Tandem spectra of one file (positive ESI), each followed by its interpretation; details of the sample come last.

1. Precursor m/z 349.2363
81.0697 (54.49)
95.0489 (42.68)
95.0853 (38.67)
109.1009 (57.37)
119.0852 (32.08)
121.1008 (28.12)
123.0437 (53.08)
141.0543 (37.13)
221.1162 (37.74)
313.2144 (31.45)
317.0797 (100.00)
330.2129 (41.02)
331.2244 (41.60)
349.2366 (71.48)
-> The ion is C21H33O4+. Class: Prenol lipids. Estimated probability 1.00. RT = 5.0 min.
Fragment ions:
- m/z 81.0697 C6H9+
- m/z 95.0489 C6H7O+
- m/z 95.0853 C7H11+
- m/z 109.1009 C8H13+
- m/z 119.0852 C9H11+
- m/z 121.1008 C9H13+
- m/z 123.0437 C7H7O2+
- m/z 141.0543 C7H9O3+
- m/z 221.1162 C13H17O3+
- m/z 313.2144 C21H29O2+ loss of 2 H2O
- m/z 349.2366 precursor

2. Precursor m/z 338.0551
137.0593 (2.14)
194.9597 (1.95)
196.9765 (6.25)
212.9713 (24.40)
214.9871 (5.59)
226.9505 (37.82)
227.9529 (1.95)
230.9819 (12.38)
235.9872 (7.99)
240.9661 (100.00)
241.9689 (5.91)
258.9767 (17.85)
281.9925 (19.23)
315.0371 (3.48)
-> Likely inorganic or metal-containing ion. Estimated probability 0.80. RT = 5.1 min

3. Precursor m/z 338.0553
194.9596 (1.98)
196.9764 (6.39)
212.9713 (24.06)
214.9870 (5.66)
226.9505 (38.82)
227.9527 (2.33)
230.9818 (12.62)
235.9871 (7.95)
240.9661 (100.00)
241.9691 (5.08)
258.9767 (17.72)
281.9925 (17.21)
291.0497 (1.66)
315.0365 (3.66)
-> Likely inorganic or metal-containing ion. Estimated probability 0.80. RT = 4.9 min

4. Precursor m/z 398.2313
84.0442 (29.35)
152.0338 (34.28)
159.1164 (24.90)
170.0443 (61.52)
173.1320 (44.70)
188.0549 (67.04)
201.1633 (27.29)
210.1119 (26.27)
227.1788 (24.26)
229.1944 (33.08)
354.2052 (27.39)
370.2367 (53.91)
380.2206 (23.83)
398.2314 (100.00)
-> C24H32NO4+; most likely C24H31NO4 as [M+H]+. No structure assigned. Class: Pyrrolines. Estimated probability 0.90. RT = 5.0 min.
Structure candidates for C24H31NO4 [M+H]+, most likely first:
- Altercrasin E, CC=CC1C=C2C=CC3CC(C)CCC3C2(C)C(=O)C12C(=O)NC(C(C)O)C2=O (15%)
- CC=CC=CC1C=CC2CC(C)C=CC2C1(C)C(O)=C1C(=O)NC(C(C)O)C1=O (in silico) (10%)
- other (75%)
Fragment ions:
- m/z 84.0442 C4H6NO+
- m/z 152.0338 C7H6NO3+
- m/z 159.1164 C12H15+
- m/z 170.0443 C7H8NO4+
- m/z 173.1320 C13H17+
- m/z 201.1633 C15H21+
- m/z 210.1119 C11H16NO3+
- m/z 227.1788 C17H23+
- m/z 229.1944 C17H25+
- m/z 354.2052 C22H28NO3+ loss of C2H4O
- m/z 370.2367 C23H32NO3+ loss of CO
- m/z 380.2206 C24H30NO3+ loss of H2O
- m/z 398.2314 precursor

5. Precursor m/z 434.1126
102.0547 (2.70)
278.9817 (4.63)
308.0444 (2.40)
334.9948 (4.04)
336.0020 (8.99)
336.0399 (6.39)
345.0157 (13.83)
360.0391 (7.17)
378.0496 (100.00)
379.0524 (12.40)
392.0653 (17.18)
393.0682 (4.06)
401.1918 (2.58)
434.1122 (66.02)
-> Precursor loses C3H6 to 392.0653, C4H8 to 378.0496. RT = 4.9 min

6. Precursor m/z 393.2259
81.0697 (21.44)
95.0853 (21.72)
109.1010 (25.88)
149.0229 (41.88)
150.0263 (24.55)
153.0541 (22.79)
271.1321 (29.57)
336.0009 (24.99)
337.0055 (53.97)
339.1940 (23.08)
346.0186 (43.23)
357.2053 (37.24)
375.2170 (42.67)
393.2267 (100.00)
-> C22H33O6+; most likely C22H32O6 as [M+H]+. No structure assigned. Estimated probability 0.84. RT = 4.8 min.
Fragment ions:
- m/z 81.0697 C6H9+
- m/z 95.0853 C7H11+
- m/z 109.1010 C8H13+
- m/z 149.0229 C8H5O3+
- m/z 153.0541 C8H9O3+
- m/z 339.1940 C22H27O3+ loss of 3 H2O
- m/z 357.2053 C22H29O4+ loss of 2 H2O
- m/z 375.2170 C22H31O5+ loss of H2O
- m/z 393.2267 precursor

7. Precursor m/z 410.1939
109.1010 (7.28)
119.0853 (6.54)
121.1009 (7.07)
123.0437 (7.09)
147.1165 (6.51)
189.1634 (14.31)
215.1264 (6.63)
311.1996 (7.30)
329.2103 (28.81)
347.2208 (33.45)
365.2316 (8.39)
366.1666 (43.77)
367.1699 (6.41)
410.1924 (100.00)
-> Fragments with one fitting formula: 147.1165 C11H15+, 123.0437 C7H7O2+, 121.1009 C9H13+, 119.0853 C9H11+, 109.1010 C8H13+. RT = 4.5 min

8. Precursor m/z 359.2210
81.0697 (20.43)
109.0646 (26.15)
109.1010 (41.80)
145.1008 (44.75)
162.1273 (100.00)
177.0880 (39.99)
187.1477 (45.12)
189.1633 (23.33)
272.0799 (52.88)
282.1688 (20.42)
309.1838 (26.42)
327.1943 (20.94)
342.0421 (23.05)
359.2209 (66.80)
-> Best ion formula, uncertain: C22H31O4+. Estimated probability 0.85. RT = 5.1 min.
Fragment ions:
- m/z 81.0697 C6H9+
- m/z 109.0646 C7H9O+
- m/z 109.1010 C8H13+
- m/z 145.1008 C11H13+
- m/z 187.1477 C14H19+
- m/z 189.1633 C14H21+
- m/z 309.1838 C21H25O2+ loss of CH6O2
- m/z 327.1943 C21H27O3+ loss of CH4O
- m/z 359.2209 precursor

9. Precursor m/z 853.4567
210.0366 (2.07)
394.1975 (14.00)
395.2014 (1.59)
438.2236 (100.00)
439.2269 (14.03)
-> Best ion formula, uncertain: C48H66N2NaO10+. This ion alone may not settle the call. Estimated probability 0.78. RT = 5.1 min.
Fragment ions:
- m/z 394.1975 C22H29NNaO4+
- m/z 438.2236 C24H33NNaO5+

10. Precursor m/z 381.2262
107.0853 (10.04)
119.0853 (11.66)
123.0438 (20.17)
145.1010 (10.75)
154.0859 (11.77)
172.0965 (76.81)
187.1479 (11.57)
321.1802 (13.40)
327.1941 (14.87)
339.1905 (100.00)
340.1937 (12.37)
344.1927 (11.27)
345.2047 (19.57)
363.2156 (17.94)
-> C21H33O6+; most likely C21H32O6 as [M+H]+. No structure assigned. Some main peaks are unassigned, so the spectrum may be mixed. RT = 4.4 min

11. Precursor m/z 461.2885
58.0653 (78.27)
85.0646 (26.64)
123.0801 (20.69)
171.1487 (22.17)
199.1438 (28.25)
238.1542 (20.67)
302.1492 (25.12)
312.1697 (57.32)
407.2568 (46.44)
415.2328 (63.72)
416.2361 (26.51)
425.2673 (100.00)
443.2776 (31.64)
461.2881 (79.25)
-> C27H41O6+; most likely C27H40O6 as [M+H]+. No structure assigned. RT = 4.6 min

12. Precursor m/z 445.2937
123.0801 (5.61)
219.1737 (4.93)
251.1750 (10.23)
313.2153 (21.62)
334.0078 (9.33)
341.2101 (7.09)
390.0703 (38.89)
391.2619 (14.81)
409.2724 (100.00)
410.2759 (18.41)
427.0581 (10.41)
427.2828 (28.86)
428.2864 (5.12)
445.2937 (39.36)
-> C27H41O5+; most likely C27H40O5 as [M+H]+. No structure assigned. Estimated probability 0.79. RT = 4.8 min.
Fragment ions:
- m/z 123.0801 C8H11O+
- m/z 219.1737 C15H23O+
- m/z 313.2153 C21H29O2+
- m/z 341.2101 C22H29O3+
- m/z 391.2619 C27H35O2+ loss of 3 H2O
- m/z 409.2724 C27H37O3+ loss of 2 H2O
- m/z 427.2828 C27H39O4+ loss of H2O
- m/z 445.2937 precursor

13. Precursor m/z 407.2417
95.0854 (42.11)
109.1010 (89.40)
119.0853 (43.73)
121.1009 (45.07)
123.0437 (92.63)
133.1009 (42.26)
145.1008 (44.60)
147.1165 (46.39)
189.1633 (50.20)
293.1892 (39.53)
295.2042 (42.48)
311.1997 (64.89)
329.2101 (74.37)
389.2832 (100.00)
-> Fragments with one fitting formula: 147.1165 C11H15+, 145.1008 C11H13+, 133.1009 C10H13+, 123.0437 C7H7O2+, 121.1009 C9H13+, 119.0853 C9H11+, 109.1010 C8H13+, 95.0854 C7H11+. RT = 4.9 min

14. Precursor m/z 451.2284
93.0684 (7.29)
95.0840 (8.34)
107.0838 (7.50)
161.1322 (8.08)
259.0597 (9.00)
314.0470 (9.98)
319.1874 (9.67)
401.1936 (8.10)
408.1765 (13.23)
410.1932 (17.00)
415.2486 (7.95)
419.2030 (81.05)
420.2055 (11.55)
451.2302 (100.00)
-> Best ion formula, uncertain: C22H36NaO8+. Estimated probability 0.83. RT = 4.5 min.
Fragment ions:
- m/z 161.1322 C12H17+
- m/z 319.1874 C17H28NaO4+
- m/z 419.2030 C21H32NaO7+ loss of CH4O
- m/z 451.2302 precursor

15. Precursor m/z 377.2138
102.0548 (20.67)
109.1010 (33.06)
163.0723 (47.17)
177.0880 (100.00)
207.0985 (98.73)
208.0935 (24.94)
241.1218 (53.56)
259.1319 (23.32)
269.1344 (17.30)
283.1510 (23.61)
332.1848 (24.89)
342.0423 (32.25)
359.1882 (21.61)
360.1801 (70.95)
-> [M+H]+ of C14H28N6O6, probably COCN(CO)c1nc(N(COC)COC)nc(N(COC)COC)n1. Estimated probability 0.82. RT = 4.2 min.
Structure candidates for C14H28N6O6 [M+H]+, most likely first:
- COCN(CO)c1nc(N(COC)COC)nc(N(COC)COC)n1 (82%)
- other (18%)
Fragment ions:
- m/z 102.0548 C4H8NO2+
- m/z 109.1010 C8H13+
- m/z 163.0723 C6H7N6+
- m/z 177.0880 C7H9N6+
- m/z 207.0985 C8H11N6O+
- m/z 283.1510 C11H19N6O3+ loss of C3H10O3

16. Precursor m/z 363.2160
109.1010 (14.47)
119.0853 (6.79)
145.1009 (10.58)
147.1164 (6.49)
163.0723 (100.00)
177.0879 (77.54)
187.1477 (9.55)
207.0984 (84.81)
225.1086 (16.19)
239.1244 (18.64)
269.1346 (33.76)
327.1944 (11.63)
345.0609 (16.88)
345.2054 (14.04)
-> Best ion formula, uncertain: C21H31O5+. Some main peaks are unassigned, so the spectrum may be mixed. RT = 4.3 min

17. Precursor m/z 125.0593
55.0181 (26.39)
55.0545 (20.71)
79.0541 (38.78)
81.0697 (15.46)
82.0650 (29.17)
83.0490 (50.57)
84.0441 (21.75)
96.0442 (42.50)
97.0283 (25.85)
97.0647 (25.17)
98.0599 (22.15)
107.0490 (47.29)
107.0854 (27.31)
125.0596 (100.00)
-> Precursor loses H2O to 107.0490, C2H4 to 97.0283, C2H2O to 83.0490, CH2O2 to 79.0541. Fragments with one fitting formula: 107.0490 C7H7O+, 97.0647 C6H9O+, 97.0283 C5H5O2+, 96.0442 C5H6NO+, 84.0441 C4H6NO+, 83.0490 C5H7O+, 81.0697 C6H9+, 79.0541 C6H7+, 55.0545 C4H7+, 55.0181 C3H3O+. Possible markers: 84.0441 (glutamate or glutamine fragment). RT = 4.2 min

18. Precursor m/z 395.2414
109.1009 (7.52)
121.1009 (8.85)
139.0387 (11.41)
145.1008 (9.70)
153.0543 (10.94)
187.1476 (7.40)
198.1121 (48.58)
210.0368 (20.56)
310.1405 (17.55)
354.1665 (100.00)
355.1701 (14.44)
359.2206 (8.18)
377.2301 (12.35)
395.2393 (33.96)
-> The ion is C22H35O6+. This scan alone may not settle the call. Some main peaks are unassigned, so the spectrum may be mixed. RT = 4.2 min

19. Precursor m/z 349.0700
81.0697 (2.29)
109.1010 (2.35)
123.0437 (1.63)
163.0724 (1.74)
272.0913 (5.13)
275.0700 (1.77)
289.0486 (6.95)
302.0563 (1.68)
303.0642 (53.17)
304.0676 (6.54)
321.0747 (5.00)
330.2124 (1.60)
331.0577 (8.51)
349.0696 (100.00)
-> C20H13O6+; most likely C20H12O6 as [M+H]+. No structure assigned. Estimated probability 0.84. RT = 4.3 min.
Structure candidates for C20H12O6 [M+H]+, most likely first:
- O=c1ccc2c3c4c(c(O)cc3c3ccc(O)c1c3-2)C(O)C1OC1C=4O (18%)
- Daldinone B, O=C1C(O)c2c(O)cc3c(c2C2OC12)-c1ccc(O)c2c(O)ccc-3c12 (4%)
- Altertoxin III, O=C1c2c(O)ccc3c2C(c2ccc(O)c4c2C3C2OC2C4=O)C2OC12 (4%)
- O=C1c2c(O)ccc3c2C(C2OC12)C1c2c-3ccc(O)c2C(=O)C2OC21 (in silico) (4%)
- other (70%)
Fragment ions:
- m/z 303.0642 C19H11O4+ loss of CH2O2
- m/z 321.0747 C19H13O5+ loss of CO
- m/z 349.0696 precursor

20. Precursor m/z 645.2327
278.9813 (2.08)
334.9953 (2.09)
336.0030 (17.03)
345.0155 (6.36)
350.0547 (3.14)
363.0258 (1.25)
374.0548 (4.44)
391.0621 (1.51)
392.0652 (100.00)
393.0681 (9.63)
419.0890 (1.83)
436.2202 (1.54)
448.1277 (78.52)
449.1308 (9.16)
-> Best ion formula, uncertain: C33H39O13+. What was isolated is the M+2 isotope of that ion. RT = 4.7 min

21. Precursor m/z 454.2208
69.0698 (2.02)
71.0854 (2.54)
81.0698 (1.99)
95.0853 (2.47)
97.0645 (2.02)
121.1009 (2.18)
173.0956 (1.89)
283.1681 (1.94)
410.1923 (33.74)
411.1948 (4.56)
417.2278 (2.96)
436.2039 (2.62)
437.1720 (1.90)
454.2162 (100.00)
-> Fragments with one fitting formula: 121.1009 C9H13+, 97.0645 C6H9O+, 95.0853 C7H11+, 81.0698 C6H9+, 71.0854 C5H11+, 69.0698 C5H9+. RT = 5.0 min

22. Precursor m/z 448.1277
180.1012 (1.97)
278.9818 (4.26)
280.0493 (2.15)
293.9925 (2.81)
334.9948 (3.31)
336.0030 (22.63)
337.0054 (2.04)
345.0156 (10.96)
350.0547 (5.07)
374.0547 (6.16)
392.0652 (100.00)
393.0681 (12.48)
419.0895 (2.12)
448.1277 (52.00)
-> Likely metal adduct ion. Estimated probability 0.50. RT = 4.8 min

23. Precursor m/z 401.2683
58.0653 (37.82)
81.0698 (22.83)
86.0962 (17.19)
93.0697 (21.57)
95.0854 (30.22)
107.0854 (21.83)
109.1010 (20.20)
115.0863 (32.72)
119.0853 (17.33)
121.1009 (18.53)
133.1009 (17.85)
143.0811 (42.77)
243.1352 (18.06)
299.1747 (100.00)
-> Fragments with one fitting formula: 143.0811 C6H11N2O2+, 133.1009 C10H13+, 121.1009 C9H13+, 119.0853 C9H11+, 115.0863 C5H11N2O+, 109.1010 C8H13+, 107.0854 C8H11+, 95.0854 C7H11+, 93.0697 C7H9+, 86.0962 C5H12N+, 81.0698 C6H9+, 58.0653 C3H8N+. Possible markers: 86.0962 (leucine or isoleucine immonium). RT = 4.2 min

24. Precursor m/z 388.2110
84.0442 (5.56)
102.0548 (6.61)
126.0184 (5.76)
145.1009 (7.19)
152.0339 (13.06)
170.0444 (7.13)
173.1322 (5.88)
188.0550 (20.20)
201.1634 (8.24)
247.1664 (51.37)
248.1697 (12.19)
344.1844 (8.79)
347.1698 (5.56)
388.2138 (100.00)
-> Fragments with one fitting formula: 173.1322 C13H17+, 170.0444 C7H8NO4+, 145.1009 C11H13+, 126.0184 C5H4NO3+, 102.0548 C4H8NO2+, 84.0442 C4H6NO+. RT = 4.5 min

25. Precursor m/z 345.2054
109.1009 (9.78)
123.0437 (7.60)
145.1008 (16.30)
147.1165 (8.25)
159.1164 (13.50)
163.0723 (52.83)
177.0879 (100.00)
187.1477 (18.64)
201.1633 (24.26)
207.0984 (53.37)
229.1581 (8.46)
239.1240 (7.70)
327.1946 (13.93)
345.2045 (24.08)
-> The ion is C21H29O4+. Some main peaks are unassigned, so the spectrum may be mixed. RT = 4.3 min

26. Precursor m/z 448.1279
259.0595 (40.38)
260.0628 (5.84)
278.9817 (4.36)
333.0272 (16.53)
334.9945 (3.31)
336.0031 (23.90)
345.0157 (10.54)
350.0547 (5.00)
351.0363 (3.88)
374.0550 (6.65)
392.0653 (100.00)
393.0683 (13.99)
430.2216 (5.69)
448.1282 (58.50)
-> Precursor loses C4H8 to 392.0653. Tentative formulas, best first: C18H28NO8P2+, score 0.36. RT = 4.5 min

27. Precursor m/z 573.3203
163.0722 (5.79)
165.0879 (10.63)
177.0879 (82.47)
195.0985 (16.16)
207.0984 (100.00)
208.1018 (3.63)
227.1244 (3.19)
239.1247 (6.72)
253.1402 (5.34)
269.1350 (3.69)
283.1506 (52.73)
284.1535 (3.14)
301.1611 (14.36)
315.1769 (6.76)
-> Best ion formula, uncertain: C36H45O6+. This ion alone may not settle the call. Some main peaks are unassigned, so the spectrum may be mixed. RT = 4.2 min

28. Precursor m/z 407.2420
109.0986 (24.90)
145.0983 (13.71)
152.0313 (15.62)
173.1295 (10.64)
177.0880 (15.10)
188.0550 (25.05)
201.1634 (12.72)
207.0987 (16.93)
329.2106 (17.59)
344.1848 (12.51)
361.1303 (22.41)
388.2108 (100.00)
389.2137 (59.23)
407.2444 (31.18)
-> Best ion formula, uncertain: C23H35O6+. Some main peaks are unassigned, so the spectrum may be mixed. RT = 4.7 min

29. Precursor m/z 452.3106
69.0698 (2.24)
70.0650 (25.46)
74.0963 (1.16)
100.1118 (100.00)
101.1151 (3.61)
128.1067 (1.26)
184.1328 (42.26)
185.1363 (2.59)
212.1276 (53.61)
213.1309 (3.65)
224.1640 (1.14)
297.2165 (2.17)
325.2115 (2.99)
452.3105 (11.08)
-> Best ion formula, uncertain: C24H42N3O5+. Class: Peptidomimetics. Estimated probability 0.81. RT = 4.8 min.
Fragment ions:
- m/z 70.0650 C4H8N+
- m/z 100.1118 C6H14N+
- m/z 184.1328 C10H18NO2+
- m/z 212.1276 C11H18NO3+
- m/z 452.3105 precursor

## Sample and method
Sample origin: Alternaria
Mass spectrometer: Q Exactive
This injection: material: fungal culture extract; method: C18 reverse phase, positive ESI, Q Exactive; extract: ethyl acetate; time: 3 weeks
Data set: Chemical and Genetic Fungal Diversity
Keywords: LCMS, ALTERNARIA
